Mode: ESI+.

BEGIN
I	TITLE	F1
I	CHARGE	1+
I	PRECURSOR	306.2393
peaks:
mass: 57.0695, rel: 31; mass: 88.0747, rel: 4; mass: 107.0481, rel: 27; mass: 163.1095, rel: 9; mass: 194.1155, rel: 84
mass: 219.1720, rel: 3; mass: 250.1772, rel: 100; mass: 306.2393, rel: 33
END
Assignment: Mass differences fit C4H8 to 250.1772. Small ions: 57.0695 C4H9+. Retention time: 419 s.

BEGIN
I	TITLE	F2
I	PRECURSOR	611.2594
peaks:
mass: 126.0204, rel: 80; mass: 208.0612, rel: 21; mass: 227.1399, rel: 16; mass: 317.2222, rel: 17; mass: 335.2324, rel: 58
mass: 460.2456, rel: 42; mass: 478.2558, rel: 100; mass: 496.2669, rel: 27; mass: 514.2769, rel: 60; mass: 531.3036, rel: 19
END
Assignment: Mass differences fit SO3 to 531.3036. Retention time: 410 s.

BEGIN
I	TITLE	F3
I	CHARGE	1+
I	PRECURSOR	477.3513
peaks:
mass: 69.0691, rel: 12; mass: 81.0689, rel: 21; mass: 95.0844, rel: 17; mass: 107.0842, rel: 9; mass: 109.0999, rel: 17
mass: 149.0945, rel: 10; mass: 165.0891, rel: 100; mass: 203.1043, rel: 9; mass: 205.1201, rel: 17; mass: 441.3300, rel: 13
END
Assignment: Mass differences fit 2 H2O to 441.3300. Small ions: 69.0691 C5H9+. Retention time: 410 s.

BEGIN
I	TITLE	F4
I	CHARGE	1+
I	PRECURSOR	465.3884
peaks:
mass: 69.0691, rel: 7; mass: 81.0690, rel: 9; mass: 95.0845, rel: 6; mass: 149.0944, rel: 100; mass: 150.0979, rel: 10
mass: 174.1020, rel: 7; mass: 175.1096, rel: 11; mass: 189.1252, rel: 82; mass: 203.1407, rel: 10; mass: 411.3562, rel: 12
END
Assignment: Mass differences fit 3 H2O to 411.3562. Small ions: 174.1020 C10H12N3+, 81.0690 C6H9+, 69.0691 C5H9+. Retention time: 430 s.

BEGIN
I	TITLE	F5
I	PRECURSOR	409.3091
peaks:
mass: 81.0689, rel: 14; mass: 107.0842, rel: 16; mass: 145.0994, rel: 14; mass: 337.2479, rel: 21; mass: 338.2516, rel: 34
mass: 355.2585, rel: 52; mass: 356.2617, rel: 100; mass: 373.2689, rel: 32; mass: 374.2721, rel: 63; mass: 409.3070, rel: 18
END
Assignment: Tentative composition C28H41O2+. The call may need more than this one scan. Much of the strong signal is not assigned to this ion. Retention time: 410 s.

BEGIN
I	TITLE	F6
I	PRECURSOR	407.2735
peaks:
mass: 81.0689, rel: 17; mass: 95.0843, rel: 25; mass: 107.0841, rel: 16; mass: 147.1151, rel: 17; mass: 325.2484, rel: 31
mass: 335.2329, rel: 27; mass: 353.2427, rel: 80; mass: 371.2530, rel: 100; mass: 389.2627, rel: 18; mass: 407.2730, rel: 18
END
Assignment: Mass differences fit H2O to 389.2627, 2 H2O to 371.2530, 3 H2O to 353.2427. Formula candidates: C19H39N2O7+ (37% of fragment height). Retention time: 403 s.

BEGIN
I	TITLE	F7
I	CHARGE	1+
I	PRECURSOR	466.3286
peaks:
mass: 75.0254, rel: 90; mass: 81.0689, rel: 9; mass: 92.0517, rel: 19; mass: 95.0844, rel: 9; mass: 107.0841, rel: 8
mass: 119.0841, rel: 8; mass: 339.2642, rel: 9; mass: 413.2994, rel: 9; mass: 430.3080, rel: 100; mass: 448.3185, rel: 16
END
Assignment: [M+H]+ of LPC O-15:1, C23H48NO6P. A better scan would help confirm this. Confidence 0.92. Retention time: 418 s.
Annotated peaks: 448.3185 C23H47NO5P+ (H2O lost); 430.3080 C23H45NO4P+ (2 H2O lost); 339.2642 C17H40O4P+; 81.0689 C6H9+

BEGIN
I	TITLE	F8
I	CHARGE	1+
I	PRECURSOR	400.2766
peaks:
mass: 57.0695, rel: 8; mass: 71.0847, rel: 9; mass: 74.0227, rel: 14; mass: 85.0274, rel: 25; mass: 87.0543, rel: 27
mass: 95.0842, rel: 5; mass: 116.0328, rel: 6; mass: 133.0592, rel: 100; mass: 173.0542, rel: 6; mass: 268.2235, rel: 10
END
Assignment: Small ions: 71.0847 C5H11+, 57.0695 C4H9+. Retention time: 420 s.

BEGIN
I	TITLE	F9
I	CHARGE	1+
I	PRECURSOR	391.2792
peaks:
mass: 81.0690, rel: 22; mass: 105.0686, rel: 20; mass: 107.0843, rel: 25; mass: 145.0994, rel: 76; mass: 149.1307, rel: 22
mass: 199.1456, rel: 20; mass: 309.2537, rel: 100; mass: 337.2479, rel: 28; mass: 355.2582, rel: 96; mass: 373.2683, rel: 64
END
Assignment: Mass differences fit H2O to 373.2683, 2 H2O to 355.2582, 3 H2O to 337.2479. Small ions: 81.0690 C6H9+. Retention time: 412 s.

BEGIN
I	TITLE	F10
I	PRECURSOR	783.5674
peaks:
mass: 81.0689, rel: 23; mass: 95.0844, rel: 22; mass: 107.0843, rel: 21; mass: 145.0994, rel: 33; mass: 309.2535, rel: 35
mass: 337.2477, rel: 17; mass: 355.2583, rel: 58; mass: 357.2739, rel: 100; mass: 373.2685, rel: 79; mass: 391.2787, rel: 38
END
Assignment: Unassigned. Retention time: 407 s.

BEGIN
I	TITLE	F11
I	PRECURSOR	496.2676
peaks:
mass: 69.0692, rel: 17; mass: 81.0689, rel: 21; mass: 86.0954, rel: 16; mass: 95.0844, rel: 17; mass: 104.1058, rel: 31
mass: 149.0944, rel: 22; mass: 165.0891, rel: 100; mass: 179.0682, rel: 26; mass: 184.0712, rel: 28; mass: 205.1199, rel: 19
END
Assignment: Small ions: 69.0692 C5H9+. Retention time: 424 s.

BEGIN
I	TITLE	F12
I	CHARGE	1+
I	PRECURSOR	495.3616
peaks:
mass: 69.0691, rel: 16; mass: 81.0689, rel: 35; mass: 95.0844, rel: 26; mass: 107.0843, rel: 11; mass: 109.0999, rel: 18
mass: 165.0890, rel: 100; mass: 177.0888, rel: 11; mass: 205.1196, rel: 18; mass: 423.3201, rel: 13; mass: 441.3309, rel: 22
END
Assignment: Mass differences fit 3 H2O to 441.3309. Small ions: 69.0691 C5H9+. Retention time: 403 s.

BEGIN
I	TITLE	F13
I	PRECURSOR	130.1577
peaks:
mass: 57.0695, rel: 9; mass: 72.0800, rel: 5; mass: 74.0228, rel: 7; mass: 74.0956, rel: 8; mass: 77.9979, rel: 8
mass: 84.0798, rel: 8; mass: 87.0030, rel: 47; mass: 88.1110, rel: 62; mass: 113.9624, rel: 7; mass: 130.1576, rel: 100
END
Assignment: Mass differences fit C3H6 to 88.1110, C4H8 to 74.0956. Small ions: 74.0956 C4H12N+, 72.0800 C4H10N+, 57.0695 C4H9+. Retention time: 425 s.

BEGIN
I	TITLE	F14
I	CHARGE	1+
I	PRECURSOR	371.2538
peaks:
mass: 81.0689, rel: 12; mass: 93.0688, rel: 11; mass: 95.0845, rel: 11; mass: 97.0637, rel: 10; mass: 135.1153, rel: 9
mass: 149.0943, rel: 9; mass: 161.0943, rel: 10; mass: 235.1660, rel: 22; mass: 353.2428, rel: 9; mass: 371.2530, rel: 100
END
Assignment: Mass differences fit H2O to 353.2428. Retention time: 419 s.

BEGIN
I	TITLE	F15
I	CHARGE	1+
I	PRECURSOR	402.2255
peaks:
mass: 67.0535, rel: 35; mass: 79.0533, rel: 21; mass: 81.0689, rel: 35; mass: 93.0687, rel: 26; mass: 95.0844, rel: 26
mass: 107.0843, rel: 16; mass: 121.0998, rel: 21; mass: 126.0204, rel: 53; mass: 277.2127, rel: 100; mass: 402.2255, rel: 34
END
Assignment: Small ions: 67.0535 C5H7+. Retention time: 410 s.

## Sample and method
Organism: Mus musculus
MS platform: Q Exactive
Project: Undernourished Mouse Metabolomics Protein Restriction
